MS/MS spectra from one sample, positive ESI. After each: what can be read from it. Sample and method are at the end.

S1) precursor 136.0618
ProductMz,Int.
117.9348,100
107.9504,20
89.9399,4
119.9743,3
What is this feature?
Ion formula probably C5H6N5+. Much of the strong signal is not assigned to this ion. Retention 6 s.

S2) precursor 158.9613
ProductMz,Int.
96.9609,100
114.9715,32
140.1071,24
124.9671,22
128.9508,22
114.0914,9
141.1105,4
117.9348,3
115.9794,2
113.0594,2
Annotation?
Likely inorganic or metal-containing ion. Confidence 0.80. Retention 16 s.

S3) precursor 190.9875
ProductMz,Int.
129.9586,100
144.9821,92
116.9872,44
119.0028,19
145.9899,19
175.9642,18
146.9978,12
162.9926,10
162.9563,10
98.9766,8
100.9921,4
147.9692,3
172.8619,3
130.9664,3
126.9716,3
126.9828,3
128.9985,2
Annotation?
Probably not a sample metabolite as such: iron adduct ion, FeC4H9NO4+. Confidence 0.97. Retention 17 s.

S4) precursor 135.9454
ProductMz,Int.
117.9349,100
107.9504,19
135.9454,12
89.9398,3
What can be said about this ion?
Likely inorganic or metal-containing ion. Confidence 0.80. Retention 19 s.

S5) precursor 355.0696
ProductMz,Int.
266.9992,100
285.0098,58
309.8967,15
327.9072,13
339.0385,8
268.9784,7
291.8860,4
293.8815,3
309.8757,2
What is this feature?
Likely siloxane background ion. Confidence 0.95. Retention 22 s.

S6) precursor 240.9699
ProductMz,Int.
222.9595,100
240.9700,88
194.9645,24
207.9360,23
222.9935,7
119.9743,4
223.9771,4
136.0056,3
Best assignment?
Likely inorganic or metal-containing ion. Confidence 0.80. Retention 27 s.

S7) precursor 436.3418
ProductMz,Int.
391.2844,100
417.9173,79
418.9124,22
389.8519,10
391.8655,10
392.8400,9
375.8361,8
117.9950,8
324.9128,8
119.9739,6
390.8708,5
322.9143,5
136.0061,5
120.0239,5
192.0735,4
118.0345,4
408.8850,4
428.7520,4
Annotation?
Ion formula probably C26H46NO4+. Much of the strong signal is not assigned to this ion. Retention 31 s.

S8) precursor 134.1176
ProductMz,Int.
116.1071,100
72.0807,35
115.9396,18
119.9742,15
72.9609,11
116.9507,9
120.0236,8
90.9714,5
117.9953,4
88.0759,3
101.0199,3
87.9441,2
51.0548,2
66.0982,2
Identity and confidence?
Ion formula probably C6H16NO2+. The call may need more than this one scan. Confidence 0.78. Retention 33 s.
Peak assignments: 116.1071 C6H14NO+ (H2O lost) | 72.0807 C4H10N+ (C2H6O2 lost)

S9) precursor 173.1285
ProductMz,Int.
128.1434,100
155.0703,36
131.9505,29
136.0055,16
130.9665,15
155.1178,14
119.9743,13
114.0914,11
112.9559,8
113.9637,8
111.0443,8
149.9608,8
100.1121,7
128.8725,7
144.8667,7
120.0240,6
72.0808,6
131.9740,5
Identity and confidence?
Ion formula probably C8H17N2O2+. This scan alone may not settle the call. Much of the strong signal is not assigned to this ion. Retention 34 s.

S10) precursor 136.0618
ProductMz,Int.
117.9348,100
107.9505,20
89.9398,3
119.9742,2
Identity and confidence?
Ion formula probably C5H6N5+. Much of the strong signal is not assigned to this ion. Retention 41 s.

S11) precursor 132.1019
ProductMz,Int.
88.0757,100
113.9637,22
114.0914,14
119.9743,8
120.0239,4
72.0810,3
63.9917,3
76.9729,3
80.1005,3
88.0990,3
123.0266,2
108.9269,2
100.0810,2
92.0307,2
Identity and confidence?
Likely formula C6H13NO2 ([M+H]+, ion C6H14NO2+). This scan alone may not settle the call. Confidence 0.90. Retention 43 s.
Chance of each structure for C6H13NO2 [M+H]+: 0.12 4-(2-Hydroxyethyl)morpholine, OCCN1CCOCC1 | 0.88 other
Peak assignments: 114.0914 C6H12NO+ (H2O lost) | 88.0757 C4H10NO+ (C2H4O lost)

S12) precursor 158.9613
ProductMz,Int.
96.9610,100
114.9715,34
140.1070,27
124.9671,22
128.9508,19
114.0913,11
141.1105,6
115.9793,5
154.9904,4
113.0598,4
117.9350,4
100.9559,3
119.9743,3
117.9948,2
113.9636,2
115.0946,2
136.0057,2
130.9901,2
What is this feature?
Likely inorganic or metal-containing ion. Confidence 0.80. Retention 87 s.

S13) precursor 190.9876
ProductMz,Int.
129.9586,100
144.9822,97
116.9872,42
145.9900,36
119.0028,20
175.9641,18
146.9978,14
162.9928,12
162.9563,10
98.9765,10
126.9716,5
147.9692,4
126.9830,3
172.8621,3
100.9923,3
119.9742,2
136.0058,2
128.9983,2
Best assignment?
Probably not a sample metabolite as such: iron adduct ion, FeC4H9NO4+. Confidence 0.97. Retention 99 s.

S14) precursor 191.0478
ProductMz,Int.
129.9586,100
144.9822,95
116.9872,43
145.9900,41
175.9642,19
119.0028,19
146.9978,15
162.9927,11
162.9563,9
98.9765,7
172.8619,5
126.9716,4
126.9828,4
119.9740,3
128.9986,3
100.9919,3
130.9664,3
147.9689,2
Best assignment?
Likely metal adduct ion. Confidence 0.59. Retention 101 s.

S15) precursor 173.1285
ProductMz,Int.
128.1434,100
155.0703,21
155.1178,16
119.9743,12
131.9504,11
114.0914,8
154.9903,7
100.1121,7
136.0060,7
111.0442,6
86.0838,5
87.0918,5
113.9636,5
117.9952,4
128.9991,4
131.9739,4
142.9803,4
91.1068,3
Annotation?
Likely formula C8H16N2O2 ([M+H]+, ion C8H17N2O2+). Much of the strong signal is not assigned to this ion. Retention 128 s.

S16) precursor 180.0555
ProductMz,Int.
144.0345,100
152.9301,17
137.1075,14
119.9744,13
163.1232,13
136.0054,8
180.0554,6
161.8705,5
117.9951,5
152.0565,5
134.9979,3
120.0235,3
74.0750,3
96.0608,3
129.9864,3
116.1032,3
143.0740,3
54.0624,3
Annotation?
Mass differences fit 2 H2O to 144.0345. Retention 129 s.

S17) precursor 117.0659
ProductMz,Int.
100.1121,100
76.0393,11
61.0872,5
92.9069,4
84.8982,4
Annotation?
Ion formula probably C4H9N2O2+. Much of the strong signal is not assigned to this ion. Retention 131 s.

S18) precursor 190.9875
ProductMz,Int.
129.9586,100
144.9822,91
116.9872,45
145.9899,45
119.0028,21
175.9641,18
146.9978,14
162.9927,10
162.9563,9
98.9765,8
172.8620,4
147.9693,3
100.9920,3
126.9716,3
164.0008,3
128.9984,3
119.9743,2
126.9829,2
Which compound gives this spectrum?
Probably not a sample metabolite as such: iron adduct ion, FeC4H9NO4+. Confidence 0.97. Retention 136 s.

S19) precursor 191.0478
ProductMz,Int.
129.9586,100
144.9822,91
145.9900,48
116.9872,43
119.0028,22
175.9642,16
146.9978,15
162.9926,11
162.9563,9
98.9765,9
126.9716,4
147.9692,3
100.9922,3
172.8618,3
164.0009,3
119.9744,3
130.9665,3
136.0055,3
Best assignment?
Likely metal adduct ion. Confidence 0.59. Retention 137 s.

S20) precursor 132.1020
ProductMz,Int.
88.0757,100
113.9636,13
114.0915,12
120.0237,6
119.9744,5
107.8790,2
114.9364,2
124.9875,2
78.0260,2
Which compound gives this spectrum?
Likely formula C6H13NO2 ([M+H]+, ion C6H14NO2+). This scan alone may not settle the call. Confidence 0.84. Retention 148 s.
Chance of each structure for C6H13NO2 [M+H]+: 0.13 4-(2-Hydroxyethyl)morpholine, OCCN1CCOCC1 | 0.03 N-(1-hydroxyethyl)butanamide, CCCC(=O)NC(C)O | 0.03 Leucine, CC(C)CC(N)C(=O)O | 0.81 other
Peak assignments: 114.0915 C6H12NO+ (H2O lost) | 88.0757 C4H10NO+ (C2H4O lost)

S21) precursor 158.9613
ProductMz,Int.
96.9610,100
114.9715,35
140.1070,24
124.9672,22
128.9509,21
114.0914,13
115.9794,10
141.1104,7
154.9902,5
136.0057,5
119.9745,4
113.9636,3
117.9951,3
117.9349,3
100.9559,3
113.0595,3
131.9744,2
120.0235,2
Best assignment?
Likely inorganic or metal-containing ion. Confidence 0.80. Retention 153 s.

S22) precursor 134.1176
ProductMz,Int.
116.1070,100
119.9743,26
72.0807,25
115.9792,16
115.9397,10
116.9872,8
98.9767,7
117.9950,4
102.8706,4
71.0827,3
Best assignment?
Likely formula C6H15NO2 ([M+H]+, ion C6H16NO2+). Likely class: Organonitrogen compounds. This scan alone may not settle the call. Confidence 0.90. Retention 172 s.
Peak assignments: 116.1070 C6H14NO+ (H2O lost) | 72.0807 C4H10N+ (C2H6O2 lost)

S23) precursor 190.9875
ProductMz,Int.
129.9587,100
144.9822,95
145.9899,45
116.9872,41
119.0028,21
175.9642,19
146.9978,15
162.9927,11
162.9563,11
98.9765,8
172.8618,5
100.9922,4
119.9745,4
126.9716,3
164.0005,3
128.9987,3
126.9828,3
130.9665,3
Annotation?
Probably not a sample metabolite as such: iron adduct ion, FeC4H9NO4+. Confidence 0.97. Retention 172 s.

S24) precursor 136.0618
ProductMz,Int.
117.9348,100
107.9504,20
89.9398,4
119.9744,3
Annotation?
Ion formula probably C5H6N5+. Much of the strong signal is not assigned to this ion. Retention 178 s.

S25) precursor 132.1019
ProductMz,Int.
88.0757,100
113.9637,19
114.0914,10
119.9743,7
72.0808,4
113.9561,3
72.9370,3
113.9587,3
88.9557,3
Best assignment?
Likely formula C6H13NO2 ([M+H]+, ion C6H14NO2+). This scan alone may not settle the call. Confidence 0.81. Retention 180 s.
Chance of each structure for C6H13NO2 [M+H]+: 0.37 4-(2-Hydroxyethyl)morpholine, OCCN1CCOCC1 | 0.63 other
Peak assignments: 114.0914 C6H12NO+ (H2O lost) | 88.0757 C4H10NO+ (C2H4O lost)

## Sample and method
Source given for the study: environmental samples
MS platform: LTQ Orbitrap Velos Pro
Setting: West Elk stream
Material: stream water
Time: day 21
Microcosm type: biotic
Health: hydraulic fracturing unimpacted
Treatment: DBNPA biocide
Project: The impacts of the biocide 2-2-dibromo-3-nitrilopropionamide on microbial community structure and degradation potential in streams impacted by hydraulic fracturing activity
